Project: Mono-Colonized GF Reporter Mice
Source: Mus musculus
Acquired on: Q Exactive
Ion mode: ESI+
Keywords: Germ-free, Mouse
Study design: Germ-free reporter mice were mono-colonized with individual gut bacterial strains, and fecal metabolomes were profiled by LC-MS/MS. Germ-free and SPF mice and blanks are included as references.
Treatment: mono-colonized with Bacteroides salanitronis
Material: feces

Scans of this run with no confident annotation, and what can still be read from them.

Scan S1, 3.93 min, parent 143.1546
70.013: 6
72.081: 32 = C4H10N+ (loss of C4H9N)
79.018: 39
84.960: 38
85.076: 9 = C4H9N2+ (loss of C4H10)
88.023: 24
98.097: 6 = C6H12N+ (loss of C2H7N)
100.112: 69 = C6H14N+ (loss of C2H5N)
102.970: 8
114.115: 100
115.119: 5
120.024: 12
121.966: 19
143.155: 18 = C8H19N2+ (precursor)
Call: C8H19N2+; most likely C8H18N2 as [M+H]+. No structure assigned.

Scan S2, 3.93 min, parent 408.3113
95.086: 11 = C7H11+
100.076: 28 = C5H10NO+
159.117: 14 = C12H15+
199.149: 10 = C15H19+
209.133: 26 = C16H17+
213.164: 19 = C16H21+
227.143: 19
319.243: 24 = C24H31+ (loss of H11NO4)
337.253: 75 = C24H33O+ (loss of H9NO3)
338.256: 23
354.280: 100 = C24H36NO+ (loss of 3 H2O)
355.264: 11 = C24H35O2+ (loss of 2 H2O + NH3)
355.283: 32
372.292: 11 = C24H38NO2+ (loss of 2 H2O)
Call: Tentatively CC(CCC(N)=O)C1CCC2C3C(O)CC4CC(O)CCC4(C)C3CC(O)C12C or a related isomer (C24H41NO4, [M+H]+).
Possible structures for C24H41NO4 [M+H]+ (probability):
  CC(CCC(N)=O)C1CCC2C3C(O)CC4CC(O)CCC4(C)C3CC(O)C12C: 40%
  none of these: 60%

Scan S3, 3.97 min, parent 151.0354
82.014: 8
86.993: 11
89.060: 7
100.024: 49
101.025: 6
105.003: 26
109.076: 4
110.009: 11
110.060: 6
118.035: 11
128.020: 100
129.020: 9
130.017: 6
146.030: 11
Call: Likely magnesium adduct ion: MgC5H7N2O2+.

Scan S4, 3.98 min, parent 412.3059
130.050: 4
159.117: 5 = C12H15+
171.117: 5 = C13H15+
185.133: 3
213.128: 6 = C15H17O+
213.164: 5 = C16H21+
231.138: 3
281.226: 6 = C21H29+
305.227: 3
323.237: 13 = C23H31O+ (loss of H11NO4)
341.248: 100 = C23H33O2+ (loss of H9NO3)
342.251: 24
359.258: 30 = C23H35O3+ (loss of 2 H2O + NH3)
360.262: 11
Call: [M+NH4]+ of C23H38O5; best candidate, uncertain: Norcholic acid, CC(CC(=O)O)C1CCC2C3C(O)CC4CC(O)CCC4(C)C3CC(O)C12C. Class: Steroids and steroid derivatives.
Possible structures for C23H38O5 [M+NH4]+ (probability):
  Norcholic acid, CC(CC(=O)O)C1CCC2C3C(O)CC4CC(O)CCC4(C)C3CC(O)C12C: 53%
  CC(CCC(=O)O)C1CCC2C1C(O)CC1C2C(O)CC2CC(O)CCC21C: 8%
  CC(CCC(=O)O)C1CCC2C3C(O)CC4CC(O)CCC4C3CC(O)C12C: 5%
  Noravicholic acid, CC(CC(=O)O)C1C(O)CC2C3C(O)CC4CC(O)CCC4(C)C3CCC21C: 4%
  CC(CCC(=O)O)C1C(O)CC2C1CCC1C2C(O)CC2CC(O)CCC21C: 4%
  none of these: 26%

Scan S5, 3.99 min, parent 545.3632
107.086: 10 = C8H11+
126.022: 54 = C2H8NO3S+
133.102: 11 = C10H13+
135.117: 8 = C10H15+
149.133: 8 = C11H17+
161.133: 9 = C12H17+
175.148: 10 = C13H19+
201.165: 27 = C15H21+
208.064: 17 = C7H14NO4S+
215.179: 15 = C16H23+
321.258: 8 = C16H37N2O2S+
339.269: 14
464.283: 100 = C26H42NO4S+ (loss of C2H11NO2)
465.286: 33
Call: C28H53N2O6S+; most likely C28H49NO6S as [M+NH4]+. No structure assigned.
Possible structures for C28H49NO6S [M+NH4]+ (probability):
  CCOC1CCC2(C)C(C1)CC(O)C1C2CCC2(C)C(C(C)CCC(=O)NCCS(=O)(=O)O)CCC12: 7%
  CCOC1CC2CC(O)CCC2(C)C2CCC3(C)C(C(C)CCC(=O)NCCS(=O)(=O)O)CCC3C12: 6%
  CCOS(=O)(=O)CCNC(=O)CCC(C)C1CCC2C3C(O)CC4CC(O)CCC4(C)C3CCC12C: 5%
  COC1CCC2(C)C(C1)CC(OC)C1C2CCC2(C)C(C(C)CCC(=O)NCCS(=O)(=O)O)CCC12: 3%
  none of these: 79%

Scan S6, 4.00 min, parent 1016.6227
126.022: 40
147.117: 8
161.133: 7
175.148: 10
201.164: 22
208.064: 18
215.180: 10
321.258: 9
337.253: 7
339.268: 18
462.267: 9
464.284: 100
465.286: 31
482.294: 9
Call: By mass alone: 161.133 C12H17+, 147.117 C11H15+.

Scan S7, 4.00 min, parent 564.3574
81.070: 31 = C6H9+
95.086: 25 = C7H11+
107.086: 22 = C8H11+
109.101: 19 = C8H13+
123.117: 48 = C9H15+
159.117: 32 = C12H15+
161.133: 20 = C12H17+
255.211: 20 = C19H27+
377.321: 32
395.331: 100
413.306: 58 = C27H41O3+
413.342: 53
431.316: 60 = C27H43O4+
431.352: 27
Call: C28H54NO8S+; most likely C28H50O8S as [M+NH4]+. No structure assigned.
Possible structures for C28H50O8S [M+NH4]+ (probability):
  CC(CCC(C)(O)C(C)(C)OS(=O)(=O)O)C1CCC2C3C(O)CC4CC(O)CCC4(C)C3CC(O)C12C (in silico): 13%
  none of these: 87%

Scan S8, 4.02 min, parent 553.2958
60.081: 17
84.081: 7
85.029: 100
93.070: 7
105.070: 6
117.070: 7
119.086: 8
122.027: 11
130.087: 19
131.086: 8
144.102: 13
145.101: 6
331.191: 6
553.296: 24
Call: Candidate ion formulas, none certain: C28H45N2O7S+ (score 0.11, explains 96%). By mass alone: 145.101 C11H13+, 144.102 C7H14NO2+, 131.086 C10H11+, 130.087 C6H12NO2+, 119.086 C9H11+, 117.070 C9H9+, 105.070 C8H9+, 93.070 C7H9+, 85.029 C4H5O2+, 84.081 C5H10N+, 60.081 C3H10N+. Commonly read as 85.029 (the acylcarnitine marker), though other structures fit.

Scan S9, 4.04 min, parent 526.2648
95.086: 10 = C7H11+
141.019: 10 = C6H5O4+
151.076: 100 = C9H11O2+
175.076: 9 = C11H11O2+
191.107: 32 = C12H15O2+
195.139: 10 = C12H19O2+
205.123: 11 = C13H17O2+
207.138: 14 = C13H19O2+
271.205: 21 = C19H27O+
287.201: 12 = C19H27O2+
289.216: 39 = C19H29O2+
315.196: 16 = C20H27O3+
333.206: 13 = C20H29O4+
335.222: 12 = C20H31O4+
Call: C26H40NO10+; most likely C26H36O10 as [M+NH4]+. No structure assigned.

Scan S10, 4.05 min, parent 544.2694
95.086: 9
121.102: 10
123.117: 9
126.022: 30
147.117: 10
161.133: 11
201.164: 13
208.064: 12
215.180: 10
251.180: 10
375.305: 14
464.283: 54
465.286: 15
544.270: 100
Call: By mass alone: 161.133 C12H17+, 147.117 C11H15+, 123.117 C9H15+, 121.102 C9H13+, 95.086 C7H11+.

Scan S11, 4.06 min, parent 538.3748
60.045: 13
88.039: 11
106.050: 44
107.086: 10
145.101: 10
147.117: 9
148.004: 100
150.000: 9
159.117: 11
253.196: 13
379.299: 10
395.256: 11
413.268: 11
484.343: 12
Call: Ion formula probably C30H52NO7+.

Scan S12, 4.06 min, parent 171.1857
72.045: 4
72.081: 11 = C4H10N+ (loss of C6H13N)
86.097: 8 = C5H12N+ (loss of C5H11N)
88.953: 4
89.071: 7
100.112: 100 = C6H14N+ (loss of C4H9N)
101.115: 6
113.108: 19 = C6H13N2+ (loss of C4H10)
128.144: 5 = C8H18N+ (loss of C2H5N)
142.147: 71
143.150: 6
171.186: 17 = C10H23N2+ (precursor)
Call: C10H23N2+; most likely C10H22N2 as [M+H]+. No structure assigned.
Possible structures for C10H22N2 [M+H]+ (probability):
  N,N,N',N'-tetraethylethene-1,2-diamine, CCN(C=CN(CC)CC)CC: 17%
  none of these: 83%

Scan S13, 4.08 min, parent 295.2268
67.055: 21 = C5H7+
71.086: 29 = C5H11+
90.977: 38
93.070: 20 = C7H9+
95.086: 24 = C7H11+
99.081: 14 = C6H11O+
107.086: 18 = C8H11+
109.101: 13 = C8H13+
121.101: 14 = C9H13+
151.112: 24 = C10H15O+
211.024: 30
277.217: 57 = C18H29O2+ (loss of H2O)
278.220: 15
295.227: 100 = C18H31O3+ (precursor)
Call: C18H31O3+; most likely C18H30O3 as [M+H]+. No structure assigned.

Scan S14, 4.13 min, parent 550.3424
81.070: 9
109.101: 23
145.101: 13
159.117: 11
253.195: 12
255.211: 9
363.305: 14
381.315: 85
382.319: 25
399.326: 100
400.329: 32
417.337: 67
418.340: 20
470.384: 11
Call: C27H52NO8S+; most likely C27H48O8S as [M+NH4]+. No structure assigned.

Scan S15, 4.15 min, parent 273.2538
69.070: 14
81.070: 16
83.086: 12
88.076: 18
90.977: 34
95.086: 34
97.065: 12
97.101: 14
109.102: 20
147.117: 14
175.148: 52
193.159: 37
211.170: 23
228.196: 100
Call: Candidate ion formulas, none certain: C15H33N2O2+ (score 0.16, explains 70%). Neutral losses: C2H7N to 228.196. By mass alone: 109.102 C8H13+, 97.101 C7H13+, 95.086 C7H11+, 88.076 C4H10NO+, 83.086 C6H11+, 81.070 C6H9+, 69.070 C5H9+.
